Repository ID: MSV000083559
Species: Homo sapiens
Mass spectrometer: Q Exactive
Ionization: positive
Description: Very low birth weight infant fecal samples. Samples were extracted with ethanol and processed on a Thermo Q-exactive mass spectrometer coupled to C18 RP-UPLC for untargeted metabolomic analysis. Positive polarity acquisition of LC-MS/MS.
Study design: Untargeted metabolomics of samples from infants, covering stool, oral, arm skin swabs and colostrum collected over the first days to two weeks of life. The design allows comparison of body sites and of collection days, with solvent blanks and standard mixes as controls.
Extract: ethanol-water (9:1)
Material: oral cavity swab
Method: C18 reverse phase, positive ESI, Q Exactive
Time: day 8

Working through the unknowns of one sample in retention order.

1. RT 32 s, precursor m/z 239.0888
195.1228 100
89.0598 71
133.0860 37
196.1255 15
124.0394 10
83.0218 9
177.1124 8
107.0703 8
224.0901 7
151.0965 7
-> Tentative composition C10H16NaO5+. A better scan would help confirm this. Much of the strong signal is not assigned to this ion.

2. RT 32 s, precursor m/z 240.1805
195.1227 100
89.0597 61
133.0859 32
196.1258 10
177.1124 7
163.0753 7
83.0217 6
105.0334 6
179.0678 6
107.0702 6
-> Likely 3,6,9,12-Tetraoxatetradecan-1-ol, CCOCCOCCOCCOCCO (C10H22O5, [M+NH4]+). Class: Organooxygen compounds. (p = 0.72).
Structure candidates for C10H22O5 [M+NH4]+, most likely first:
  3,6,9,12-Tetraoxatetradecan-1-ol, CCOCCOCCOCCOCCO 0.72
  none of these 0.28
Annotated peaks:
  89.0597 = C4H9O2+
  107.0702 = C4H11O3+ (*OCCOCCO)
  177.1124 = C8H17O4+ (loss of C2H9NO)
  195.1227 = C8H19O5+ (loss of C2H7N)

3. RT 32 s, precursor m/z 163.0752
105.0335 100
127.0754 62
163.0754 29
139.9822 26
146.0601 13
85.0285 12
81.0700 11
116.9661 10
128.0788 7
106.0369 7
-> C10H11O2+; most likely C10H10O2 as [M+H]+. No structure assigned. (p = 0.74).
Structure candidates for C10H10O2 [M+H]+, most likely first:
  Benzoylacetone, CC(=O)CC(=O)c1ccccc1 0.14
  Allyl benzoate, C=CCOC(=O)c1ccccc1 0.10
  none of these 0.76
Annotated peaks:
  81.0700 = C6H9+ (loss of C4H2O2)
  85.0285 = C4H5O2+ (loss of C6H6)
  105.0335 = C7H5O+ (loss of C3H6O)
  163.0754 = C10H11O2+ (precursor)

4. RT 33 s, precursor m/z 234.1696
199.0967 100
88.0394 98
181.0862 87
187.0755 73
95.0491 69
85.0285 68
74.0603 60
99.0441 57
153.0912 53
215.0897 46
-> Tentative composition C11H24NO4+. (p = 0.79).
Annotated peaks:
  85.0285 = C4H5O2+
  95.0491 = C6H7O+
  99.0441 = C5H7O2+
  153.0912 = C9H13O2+ (loss of C2H11NO2)

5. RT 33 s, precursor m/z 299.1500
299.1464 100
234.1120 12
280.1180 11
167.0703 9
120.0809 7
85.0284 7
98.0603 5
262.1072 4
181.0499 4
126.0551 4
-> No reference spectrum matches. No formula scored well. Low-mass fragments fit 120.0809 C8H10N+, 98.0603 C5H8NO+, 85.0284 C4H5O2+. Possible markers: 120.0809 (phenylalanine immonium).

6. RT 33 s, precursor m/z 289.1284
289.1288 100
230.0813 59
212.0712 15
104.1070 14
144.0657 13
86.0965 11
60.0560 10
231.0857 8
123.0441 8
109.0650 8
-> Tentative composition C14H17N4O3+. A better scan would help confirm this. (p = 0.66).
Annotated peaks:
  86.0965 = C5H12N+
  109.0650 = C7H9O+
  123.0441 = C7H7O2+
  144.0657 = C6H10NO3+
  212.0712 = C13H10NO2+ (loss of CH7N3O)
  230.0813 = C13H12NO3+ (loss of CH5N3)
  289.1288 = C14H17N4O3+ (precursor)

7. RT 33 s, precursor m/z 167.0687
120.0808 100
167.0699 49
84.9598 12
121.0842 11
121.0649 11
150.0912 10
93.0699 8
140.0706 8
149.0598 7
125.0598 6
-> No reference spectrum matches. No formula scored well. Low-mass fragments fit 93.0699 C7H9+.

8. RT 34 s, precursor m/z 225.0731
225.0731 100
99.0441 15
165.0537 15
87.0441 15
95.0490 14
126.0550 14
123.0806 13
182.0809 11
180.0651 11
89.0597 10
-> Tentatively Diethyl 2-methyl-3-oxosuccinate, CCOC(=O)C(=O)C(C)C(=O)OCC (C9H14O5, [M+Na]+). (p = 0.57).
Structure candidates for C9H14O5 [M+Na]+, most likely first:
  Diethyl 2-methyl-3-oxosuccinate, CCOC(=O)C(=O)C(C)C(=O)OCC 0.57
  none of these 0.43
Annotated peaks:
  87.0441 = C4H7O2+
  89.0597 = C4H9O2+
  95.0490 = C6H7O+
  99.0441 = C5H7O2+
  165.0537 = C9H9O3+ (loss of H5NaO2)
  225.0731 = C9H14NaO5+ (precursor)

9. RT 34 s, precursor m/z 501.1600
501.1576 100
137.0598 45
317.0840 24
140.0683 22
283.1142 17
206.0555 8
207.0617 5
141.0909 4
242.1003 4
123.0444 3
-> [M+Na]+ of C20H30O13; a weak lead is Kelampayoside A, COc1cc(OC2OC(COC3OCC(O)(CO)C3O)C(O)C(O)C2O)cc(OC)c1OC or something close to it. (p = 0.62).
Structure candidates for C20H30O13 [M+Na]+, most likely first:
  Kelampayoside A, COc1cc(OC2OC(COC3OCC(O)(CO)C3O)C(O)C(O)C2O)cc(OC)c1OC 0.09
  COc1cc(OC2OC(COC3OCC(O)C(O)C3O)C(O)C(O)C2O)cc(OC)c1OC 0.04
  none of these 0.87
Annotated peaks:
  123.0444 = C7H7O2+
  137.0598 = C8H9O2+
  141.0909 = C8H13O2+
  206.0555 = C9H11NaO4+•
  207.0617 = C9H12NaO4+
  283.1142 = C12H20NaO6+
  317.0840 = C11H18NaO9+
  501.1576 = C20H30NaO13+ (precursor)

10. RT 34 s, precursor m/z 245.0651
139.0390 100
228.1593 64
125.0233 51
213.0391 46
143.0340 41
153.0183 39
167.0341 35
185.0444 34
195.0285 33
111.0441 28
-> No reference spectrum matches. No formula scored well. Losses from the precursor: CH4O to 213.0391, C2H4O2 to 185.0444.

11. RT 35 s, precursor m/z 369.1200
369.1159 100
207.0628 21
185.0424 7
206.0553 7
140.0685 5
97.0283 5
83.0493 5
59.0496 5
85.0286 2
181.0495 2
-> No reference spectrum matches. No formula scored well. Low-mass fragments fit 85.0286 C4H5O2+, 59.0496 C3H7O+.

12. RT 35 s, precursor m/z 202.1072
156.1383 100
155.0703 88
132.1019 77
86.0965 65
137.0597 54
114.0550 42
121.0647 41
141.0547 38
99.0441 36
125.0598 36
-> Composition C9H16NO4+; not identified further. (p = 1.00).
Annotated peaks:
  86.0965 = C5H12N+
  99.0441 = C5H7O2+
  114.0550 = C5H8NO2+ (loss of C4H8O2)
  121.0647 = C8H9O+ (loss of CH7NO3)
  125.0598 = C7H9O2+ (loss of C2H7NO2)
  132.1019 = C6H14NO2+ (loss of C3H2O2)
  137.0597 = C8H9O2+ (loss of CH7NO2)
  141.0547 = C7H9O3+ (loss of C2H7NO)
  155.0703 = C8H11O3+ (loss of CH5NO)

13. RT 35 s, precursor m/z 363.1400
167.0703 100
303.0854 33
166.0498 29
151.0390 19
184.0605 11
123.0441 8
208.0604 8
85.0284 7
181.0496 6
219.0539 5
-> Tentative composition C12H28O10P+. A better scan would help confirm this. (p = 0.63).
Structure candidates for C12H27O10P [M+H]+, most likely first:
  hexaethylene glycol monophosphate, O=P(O)(O)OCCOCCOCCOCCOCCOCCO 0.34
  bis[2-[2-(2-hydroxyethoxy)ethoxy]ethyl] hydrogen phosphate, O=P(O)(OCCOCCOCCO)OCCOCCOCCO 0.06
  none of these 0.60
Annotated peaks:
  85.0284 = C4H5O2+
  123.0441 = C7H7O2+
  151.0390 = C8H7O3+
  167.0703 = C9H11O3+
  181.0496 = C9H9O4+
  303.0854 = C9H20O9P+ (loss of C3H8O)

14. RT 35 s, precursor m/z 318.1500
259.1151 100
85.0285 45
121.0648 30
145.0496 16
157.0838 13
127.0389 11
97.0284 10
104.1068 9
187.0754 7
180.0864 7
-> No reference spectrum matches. No formula scored well. Low-mass fragments fit 104.1068 C5H14NO+, 85.0285 C4H5O2+.

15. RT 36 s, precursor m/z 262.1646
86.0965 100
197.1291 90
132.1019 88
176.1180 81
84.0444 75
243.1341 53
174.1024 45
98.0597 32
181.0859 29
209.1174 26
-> Tentative composition C12H24NO5+. A better scan would help confirm this. (p = 0.84).
Annotated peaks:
  84.0444 = C4H6NO+
  86.0965 = C5H12N+
  98.0597 = C5H8NO+
  132.1019 = C6H14NO2+
  181.0859 = C10H13O3+ (loss of C2H11NO2)
  209.1174 = C12H17O3+ (loss of 2 H2O + NH3)

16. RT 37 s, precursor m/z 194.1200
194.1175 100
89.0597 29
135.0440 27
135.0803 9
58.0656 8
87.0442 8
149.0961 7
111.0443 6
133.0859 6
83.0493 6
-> C11H16NO2+; most likely C11H15NO2 as [M+H]+. No structure assigned. (p = 0.84).
Annotated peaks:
  58.0656 = C3H8N+
  83.0493 = C5H7O+
  87.0442 = C4H7O2+
  111.0443 = C6H7O2+ (loss of C5H9N)
  135.0440 = C8H7O2+ (loss of C3H9N)
  194.1175 = C11H16NO2+ (precursor)

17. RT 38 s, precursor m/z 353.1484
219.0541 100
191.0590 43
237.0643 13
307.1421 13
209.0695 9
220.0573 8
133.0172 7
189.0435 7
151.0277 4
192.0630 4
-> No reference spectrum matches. Ranked ion formulas (unconfirmed): C12H25N4O6S+, score 0.11. Losses from the precursor: CH2O2 to 307.1421.

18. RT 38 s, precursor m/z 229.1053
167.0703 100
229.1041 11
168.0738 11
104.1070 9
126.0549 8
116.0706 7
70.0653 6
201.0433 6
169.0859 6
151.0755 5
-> C11H17O5+; most likely C11H16O5 as [M+H]+. No structure assigned. (p = 0.80).
Annotated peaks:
  151.0755 = C9H11O2+ (loss of C2H6O3)
  167.0703 = C9H11O3+ (loss of C2H6O2)
  169.0859 = C9H13O3+ (loss of C2H4O2)

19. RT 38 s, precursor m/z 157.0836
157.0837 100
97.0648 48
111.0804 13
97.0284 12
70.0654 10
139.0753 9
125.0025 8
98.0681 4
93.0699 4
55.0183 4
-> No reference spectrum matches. No formula scored well.

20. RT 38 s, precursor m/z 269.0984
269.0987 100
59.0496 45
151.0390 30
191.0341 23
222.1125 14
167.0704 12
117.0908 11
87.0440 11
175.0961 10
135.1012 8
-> C11H18NaO6+; most likely C11H18O6 as [M+Na]+. No structure assigned. (p = 0.83).
Annotated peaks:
  59.0496 = C3H7O+
  87.0440 = C4H7O2+
  117.0908 = C6H13O2+
  135.1012 = C6H15O3+
  151.0390 = C8H7O3+
  167.0704 = C9H11O3+
  175.0961 = C8H15O4+ (loss of C3H3NaO2)
  269.0987 = C11H18NaO6+ (precursor)

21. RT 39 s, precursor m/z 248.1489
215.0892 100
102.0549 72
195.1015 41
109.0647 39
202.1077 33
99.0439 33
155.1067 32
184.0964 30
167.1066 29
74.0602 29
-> Tentative composition C11H22NO5+. A better scan would help confirm this. (p = 0.77).
Annotated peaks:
  99.0439 = C5H7O2+
  109.0647 = C7H9O+
  155.1067 = C9H15O2+ (loss of C2H7NO3)
  167.1066 = C10H15O2+ (loss of CH7NO3)
  184.0964 = C9H14NO3+ (loss of C2H8O2)
  195.1015 = C11H15O3+ (loss of 2 H2O + NH3)
  202.1077 = C9H16NO4+ (loss of C2H6O)

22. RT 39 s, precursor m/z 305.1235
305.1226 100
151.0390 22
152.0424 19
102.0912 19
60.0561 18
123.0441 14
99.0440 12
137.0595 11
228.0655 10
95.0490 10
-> Tentative composition C13H21O8+. Another ion of the same compound would help confirm this. (p = 0.70).
Annotated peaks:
  95.0490 = C6H7O+
  99.0440 = C5H7O2+
  123.0441 = C7H7O2+
  137.0595 = C8H9O2+
  151.0390 = C8H7O3+
  305.1226 = C13H21O8+ (precursor)

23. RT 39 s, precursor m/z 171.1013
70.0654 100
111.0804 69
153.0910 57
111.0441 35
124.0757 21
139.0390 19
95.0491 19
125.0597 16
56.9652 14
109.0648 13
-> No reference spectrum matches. No formula scored well. Losses from the precursor: H2O to 153.0910, C2H6O to 125.0597, C2H4O2 to 111.0804.

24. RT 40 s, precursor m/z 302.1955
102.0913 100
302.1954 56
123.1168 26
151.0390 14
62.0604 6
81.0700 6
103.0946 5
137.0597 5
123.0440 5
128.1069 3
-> Tentatively CC1(C)CC(OC(=O)CCC(=O)O)CC(C)(C)N1CCO (C15H27NO5, [M+H]+). (p = 0.63).
Structure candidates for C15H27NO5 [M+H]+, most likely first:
  CC1(C)CC(OC(=O)CCC(=O)O)CC(C)(C)N1CCO 0.63
  CC1(C)CC(O)CC(C)(C)N1CCOC(=O)CCC(=O)O 0.05
  CCON1C(C)(C)CC(OC(=O)CCC(=O)O)CC1(C)C 0.04
  CC(O)N1C(C)(C)CC(OC(=O)CCC(=O)O)CC1(C)C 0.03
  none of these 0.25
Annotated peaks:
  62.0604 = C2H8NO+
  81.0700 = C6H9+
  102.0913 = C5H12NO+
  123.0440 = C7H7O2+
  123.1168 = C9H15+
  137.0597 = C8H9O2+
  151.0390 = C8H7O3+
  302.1954 = C15H28NO5+ (precursor)

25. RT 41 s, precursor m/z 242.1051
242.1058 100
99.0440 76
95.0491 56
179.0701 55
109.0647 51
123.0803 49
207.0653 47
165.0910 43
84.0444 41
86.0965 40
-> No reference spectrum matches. No formula scored well. Low-mass fragments fit 86.0965 C5H12N+, 84.0444 C4H6NO+. Possible markers: 86.0965 (leucine or isoleucine immonium), 84.0444 (glutamate or glutamine fragment).

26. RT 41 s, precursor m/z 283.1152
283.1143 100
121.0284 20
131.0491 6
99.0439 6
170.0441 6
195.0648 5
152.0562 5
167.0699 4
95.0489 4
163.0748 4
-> C12H20NaO6+; most likely C12H20O6 as [M+Na]+. No structure assigned. (p = 0.76).
Annotated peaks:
  95.0489 = C6H7O+
  99.0439 = C5H7O2+
  121.0284 = C7H5O2+
  131.0491 = C9H7O+
  163.0748 = C10H11O2+
  167.0699 = C9H11O3+
  195.0648 = C10H11O4+ (loss of C2H9NaO2)
  283.1143 = C12H20NaO6+ (precursor)

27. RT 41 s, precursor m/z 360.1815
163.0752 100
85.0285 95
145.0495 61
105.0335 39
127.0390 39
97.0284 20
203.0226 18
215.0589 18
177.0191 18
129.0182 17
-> Composition C20H26NO5+; not identified further. A better scan would help confirm this. (p = 0.92).
Annotated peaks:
  85.0285 = C4H5O2+
  97.0284 = C5H5O2+
  105.0335 = C7H5O+
  127.0390 = C6H7O3+
  129.0182 = C5H5O4+
  145.0495 = C6H9O4+
  163.0752 = C10H11O2+
  177.0191 = C9H5O4+
  215.0589 = C12H9NO3+•

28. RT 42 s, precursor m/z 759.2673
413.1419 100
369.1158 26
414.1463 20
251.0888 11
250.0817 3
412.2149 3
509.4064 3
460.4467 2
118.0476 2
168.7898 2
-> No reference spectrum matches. Ranked ion formulas (unconfirmed): C38H47O14S+, score 0.11.

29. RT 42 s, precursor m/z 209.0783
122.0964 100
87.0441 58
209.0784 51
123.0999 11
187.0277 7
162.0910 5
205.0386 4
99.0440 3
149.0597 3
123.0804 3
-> Composition C9H14NaO4+; not identified further. Another ion of the same compound would help confirm this.

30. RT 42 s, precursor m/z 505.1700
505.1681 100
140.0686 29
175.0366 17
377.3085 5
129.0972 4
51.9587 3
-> Tentative composition C23H30NaO11+. A better scan would help confirm this.

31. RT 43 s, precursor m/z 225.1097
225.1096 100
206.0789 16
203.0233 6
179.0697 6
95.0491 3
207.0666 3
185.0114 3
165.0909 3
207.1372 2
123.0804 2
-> Tentative composition C10H18NaO4+. A better scan would help confirm this.

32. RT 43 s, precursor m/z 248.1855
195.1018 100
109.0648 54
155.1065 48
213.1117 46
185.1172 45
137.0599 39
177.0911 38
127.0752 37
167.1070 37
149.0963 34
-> C12H26NO4+; most likely C12H22O4 as [M+NH4]+. No structure assigned. A better scan would help confirm this. (p = 0.72).
Annotated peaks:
  109.0648 = C7H9O+
  127.0752 = C7H11O2+
  155.1065 = C9H15O2+ (loss of C3H11NO2)
  167.1070 = C10H15O2+ (loss of C2H11NO2)
  185.1172 = C10H17O3+ (loss of C2H9NO)

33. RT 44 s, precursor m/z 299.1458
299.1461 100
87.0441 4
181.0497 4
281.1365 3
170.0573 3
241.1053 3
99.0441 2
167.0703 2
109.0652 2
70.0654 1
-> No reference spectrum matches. No formula scored well. Losses from the precursor: H2O to 281.1365. Low-mass fragments fit 109.0652 C7H9O+, 87.0441 C4H7O2+, 70.0654 C4H8N+. Possible markers: 70.0654 (proline immonium).

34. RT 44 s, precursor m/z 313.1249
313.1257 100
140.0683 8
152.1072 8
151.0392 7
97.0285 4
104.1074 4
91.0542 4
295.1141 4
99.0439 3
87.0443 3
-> Tentative composition C13H22NaO7+. A better scan would help confirm this. (p = 0.63).
Annotated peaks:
  87.0443 = C4H7O2+
  91.0542 = C7H7+
  97.0285 = C5H5O2+
  99.0439 = C5H7O2+
  151.0392 = C8H7O3+
  295.1141 = C13H20NaO6+ (loss of H2O)
  313.1257 = C13H22NaO7+ (precursor)
